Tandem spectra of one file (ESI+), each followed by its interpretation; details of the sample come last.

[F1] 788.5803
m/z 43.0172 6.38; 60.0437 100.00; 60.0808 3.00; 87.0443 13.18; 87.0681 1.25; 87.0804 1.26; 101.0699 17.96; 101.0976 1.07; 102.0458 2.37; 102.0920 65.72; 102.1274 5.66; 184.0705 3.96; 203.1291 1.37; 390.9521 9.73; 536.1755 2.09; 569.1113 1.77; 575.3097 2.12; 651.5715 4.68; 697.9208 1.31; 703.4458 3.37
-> Fragments with one fitting formula: 102.0920 C5H12NO+, 101.0699 C4H9N2O+, 60.0437 C2H6NO+. No confident formula. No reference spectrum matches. tR 7.3 min.

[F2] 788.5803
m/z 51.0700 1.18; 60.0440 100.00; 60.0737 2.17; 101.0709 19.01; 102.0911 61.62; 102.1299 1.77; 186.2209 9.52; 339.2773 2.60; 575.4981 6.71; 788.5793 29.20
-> Fragments with one fitting formula: 101.0709 C4H9N2O+, 60.0440 C2H6NO+. No confident formula. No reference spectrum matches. tR 7.3 min.

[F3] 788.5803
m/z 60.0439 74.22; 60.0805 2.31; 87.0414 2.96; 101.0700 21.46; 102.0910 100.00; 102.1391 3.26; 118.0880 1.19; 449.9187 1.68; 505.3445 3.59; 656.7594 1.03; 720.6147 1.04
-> Fragments with one fitting formula: 101.0700 C4H9N2O+, 60.0439 C2H6NO+. No confident formula. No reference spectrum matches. tR 7.3 min.

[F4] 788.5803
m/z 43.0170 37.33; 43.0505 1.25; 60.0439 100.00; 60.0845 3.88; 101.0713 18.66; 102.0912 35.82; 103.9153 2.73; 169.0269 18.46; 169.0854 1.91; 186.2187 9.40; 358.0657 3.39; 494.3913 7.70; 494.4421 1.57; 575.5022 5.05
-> Fragments with one fitting formula: 101.0713 C4H9N2O+, 60.0439 C2H6NO+, 43.0170 C2H3O+. No confident formula. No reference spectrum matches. tR 7.3 min.

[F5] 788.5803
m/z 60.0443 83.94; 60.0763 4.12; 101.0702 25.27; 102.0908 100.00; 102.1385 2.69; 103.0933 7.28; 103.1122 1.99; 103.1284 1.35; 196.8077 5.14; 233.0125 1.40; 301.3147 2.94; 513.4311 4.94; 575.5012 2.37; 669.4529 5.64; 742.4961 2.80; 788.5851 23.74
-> Fragments with one fitting formula: 101.0702 C4H9N2O+, 60.0443 C2H6NO+. No confident formula. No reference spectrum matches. tR 7.4 min.

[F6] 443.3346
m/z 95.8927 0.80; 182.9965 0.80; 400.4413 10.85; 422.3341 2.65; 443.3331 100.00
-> Best ion formula, uncertain: C23H48NaO6+. This scan alone may not settle the call. tR 7.4 min.

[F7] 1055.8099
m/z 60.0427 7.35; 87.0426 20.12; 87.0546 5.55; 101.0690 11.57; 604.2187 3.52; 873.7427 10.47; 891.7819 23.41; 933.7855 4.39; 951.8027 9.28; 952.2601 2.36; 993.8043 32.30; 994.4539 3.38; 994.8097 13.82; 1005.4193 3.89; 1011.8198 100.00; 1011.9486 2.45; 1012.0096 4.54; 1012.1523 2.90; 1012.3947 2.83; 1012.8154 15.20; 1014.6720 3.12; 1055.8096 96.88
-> Losses from the precursor: CO2 to 1011.8198. Fragments with one fitting formula: 87.0546 C3H7N2O+. No confident formula. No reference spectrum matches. tR 7.4 min.

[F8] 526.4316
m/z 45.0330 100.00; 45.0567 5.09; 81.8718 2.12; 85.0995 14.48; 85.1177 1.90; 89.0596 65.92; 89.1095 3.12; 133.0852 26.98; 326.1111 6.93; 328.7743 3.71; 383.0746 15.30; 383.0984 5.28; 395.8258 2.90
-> Best ion formula, uncertain: C27H60NO8+. (p = 0.72). tR 7.4 min.
Chance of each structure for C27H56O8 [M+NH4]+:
CCCCCCCCCCCCCOCCOCCOCCOCCOCCOCCOCCO, p=0.21
other, p=0.79

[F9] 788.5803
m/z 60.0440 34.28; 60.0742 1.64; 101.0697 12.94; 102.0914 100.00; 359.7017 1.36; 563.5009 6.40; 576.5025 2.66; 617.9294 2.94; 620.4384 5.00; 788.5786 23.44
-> Fragments with one fitting formula: 101.0697 C4H9N2O+, 60.0440 C2H6NO+. No confident formula. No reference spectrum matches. tR 7.4 min.

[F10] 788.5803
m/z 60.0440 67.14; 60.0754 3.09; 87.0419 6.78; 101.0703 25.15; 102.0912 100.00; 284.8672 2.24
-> Fragments with one fitting formula: 101.0703 C4H9N2O+, 60.0440 C2H6NO+. No confident formula. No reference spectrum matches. tR 7.4 min.

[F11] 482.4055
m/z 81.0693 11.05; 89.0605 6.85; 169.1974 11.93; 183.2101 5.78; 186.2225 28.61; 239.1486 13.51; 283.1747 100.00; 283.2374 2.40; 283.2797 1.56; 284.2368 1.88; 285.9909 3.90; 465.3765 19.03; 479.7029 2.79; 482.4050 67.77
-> Losses from the precursor: NH3 to 465.3765. Composition C25H56NO7+; not identified further. Likely class: Organooxygen compounds. This scan alone may not settle the call. (p = 0.92). tR 7.4 min.

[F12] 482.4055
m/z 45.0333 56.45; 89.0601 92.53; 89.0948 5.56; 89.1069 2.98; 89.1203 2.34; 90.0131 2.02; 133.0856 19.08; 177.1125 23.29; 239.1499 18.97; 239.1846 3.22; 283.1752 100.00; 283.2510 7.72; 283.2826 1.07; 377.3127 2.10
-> C25H56NO7+; most likely C25H52O7 as [M+NH4]+. No structure assigned. Likely class: Organooxygen compounds. (p = 0.85). tR 7.4 min.
Chance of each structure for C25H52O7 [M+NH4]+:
CCCCCCCCCCCCCOCCOCCOCCOCCOCCOCCO, p=0.12
CCCCCCCCCCCC(C)OCCOCCOCCOCCOCCOCCO (in silico), p=0.07
other, p=0.81

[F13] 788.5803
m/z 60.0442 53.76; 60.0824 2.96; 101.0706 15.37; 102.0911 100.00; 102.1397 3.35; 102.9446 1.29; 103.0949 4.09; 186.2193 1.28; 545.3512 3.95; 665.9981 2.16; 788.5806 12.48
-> Fragments with one fitting formula: 101.0706 C4H9N2O+, 60.0442 C2H6NO+. No confident formula. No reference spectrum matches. tR 7.4 min.

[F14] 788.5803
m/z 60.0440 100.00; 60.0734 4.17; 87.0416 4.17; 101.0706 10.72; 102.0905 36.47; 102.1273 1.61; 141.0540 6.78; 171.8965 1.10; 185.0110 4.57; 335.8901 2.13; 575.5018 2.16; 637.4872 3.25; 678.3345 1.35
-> Fragments with one fitting formula: 101.0706 C4H9N2O+, 60.0440 C2H6NO+. No confident formula. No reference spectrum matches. tR 7.4 min.

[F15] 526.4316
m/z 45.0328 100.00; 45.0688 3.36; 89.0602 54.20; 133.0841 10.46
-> C27H60NO8+; most likely C27H56O8 as [M+NH4]+. No structure assigned. Likely class: Organooxygen compounds. (p = 0.72). tR 7.4 min.
Chance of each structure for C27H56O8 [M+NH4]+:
CCCCCCCCCCCCCOCCOCCOCCOCCOCCOCCOCCO, p=0.21
other, p=0.79

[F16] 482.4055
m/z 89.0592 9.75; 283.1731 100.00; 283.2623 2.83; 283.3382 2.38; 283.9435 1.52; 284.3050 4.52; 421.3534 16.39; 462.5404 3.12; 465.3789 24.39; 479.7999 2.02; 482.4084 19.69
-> Losses from the precursor: NH3 to 465.3789. C25H56NO7+; most likely C25H52O7 as [M+NH4]+. No structure assigned. Likely class: Organooxygen compounds. (p = 0.89). tR 7.4 min.
Chance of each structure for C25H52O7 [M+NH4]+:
CCCCCCCCCCCCCOCCOCCOCCOCCOCCOCCO, p=0.22
CCCCCCCCCCCC(C)OCCOCCOCCOCCOCCOCCO (in silico), p=0.10
other, p=0.68

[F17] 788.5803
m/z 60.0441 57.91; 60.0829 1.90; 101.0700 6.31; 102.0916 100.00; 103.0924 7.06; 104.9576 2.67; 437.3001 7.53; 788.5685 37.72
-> Fragments with one fitting formula: 101.0700 C4H9N2O+, 60.0441 C2H6NO+. No confident formula. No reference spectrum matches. tR 7.5 min.

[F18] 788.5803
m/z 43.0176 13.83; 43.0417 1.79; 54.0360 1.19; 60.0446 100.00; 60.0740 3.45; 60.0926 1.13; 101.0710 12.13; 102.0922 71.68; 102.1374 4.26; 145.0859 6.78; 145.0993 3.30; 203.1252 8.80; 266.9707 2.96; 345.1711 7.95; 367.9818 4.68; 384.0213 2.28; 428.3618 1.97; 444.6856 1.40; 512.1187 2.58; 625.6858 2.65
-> Fragments with one fitting formula: 102.0922 C5H12NO+, 60.0446 C2H6NO+, 43.0176 C2H3O+. No confident formula. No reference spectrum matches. tR 7.5 min.

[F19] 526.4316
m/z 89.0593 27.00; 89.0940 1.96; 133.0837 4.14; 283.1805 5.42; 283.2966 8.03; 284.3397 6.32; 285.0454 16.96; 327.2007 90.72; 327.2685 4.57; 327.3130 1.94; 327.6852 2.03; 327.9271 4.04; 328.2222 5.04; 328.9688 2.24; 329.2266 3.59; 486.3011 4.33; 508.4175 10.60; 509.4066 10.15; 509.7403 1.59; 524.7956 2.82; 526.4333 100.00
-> Losses from the precursor: NH3 to 509.4066. C27H60NO8+; most likely C27H56O8 as [M+NH4]+. No structure assigned. Likely class: Organooxygen compounds. This scan alone may not settle the call. (p = 0.90). tR 7.5 min.

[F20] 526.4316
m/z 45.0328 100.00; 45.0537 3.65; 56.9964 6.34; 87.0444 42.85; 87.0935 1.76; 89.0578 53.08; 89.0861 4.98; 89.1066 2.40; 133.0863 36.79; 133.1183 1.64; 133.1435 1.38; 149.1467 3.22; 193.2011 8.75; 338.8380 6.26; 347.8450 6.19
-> C27H60NO8+; most likely C27H56O8 as [M+NH4]+. No structure assigned. This scan alone may not settle the call. (p = 0.88). tR 7.5 min.
Chance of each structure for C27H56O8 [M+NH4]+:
CCCCCCCCCCCCCOCCOCCOCCOCCOCCOCCOCCO, p=0.10
CCCCCCCCCCCC(C)OCCOCCOCCOCCOCCOCCOCCO (in silico), p=0.09
CC(C)CCCCCCCCCCOCCOCCOCCOCCOCCOCCOCCO, p=0.04
CCCCC(CCCC)(CCCC)OCCOCCOCCOCCOCCOCCOCCO, p=0.04
other, p=0.73

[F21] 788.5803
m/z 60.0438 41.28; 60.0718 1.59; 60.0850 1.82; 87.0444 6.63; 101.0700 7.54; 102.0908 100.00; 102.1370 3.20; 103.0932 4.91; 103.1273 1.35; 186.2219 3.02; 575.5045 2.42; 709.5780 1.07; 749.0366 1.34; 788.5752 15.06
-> Fragments with one fitting formula: 101.0700 C4H9N2O+, 87.0444 C4H7O2+, 60.0438 C2H6NO+. No confident formula. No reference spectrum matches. tR 7.6 min.

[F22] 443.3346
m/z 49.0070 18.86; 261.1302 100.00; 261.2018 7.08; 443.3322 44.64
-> Best ion formula, uncertain: C23H48NaO6+. This scan alone may not settle the call. (p = 0.72). tR 7.6 min.
Chance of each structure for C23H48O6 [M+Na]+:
2-[2-[2-[2-(2-tridecoxyethoxy)ethoxy]ethoxy]ethoxy]ethanol, CCCCCCCCCCCCCOCCOCCOCCOCCOCCO, p=0.11
CC(C)CCCCCCCCCCOCCOCCOCCOCCOCCO, p=0.03
other, p=0.86

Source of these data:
Sample origin: Thapsia garganica
Preparation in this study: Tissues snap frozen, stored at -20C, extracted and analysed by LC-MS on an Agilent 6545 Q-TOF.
Study: Thapsia Chemical Defense
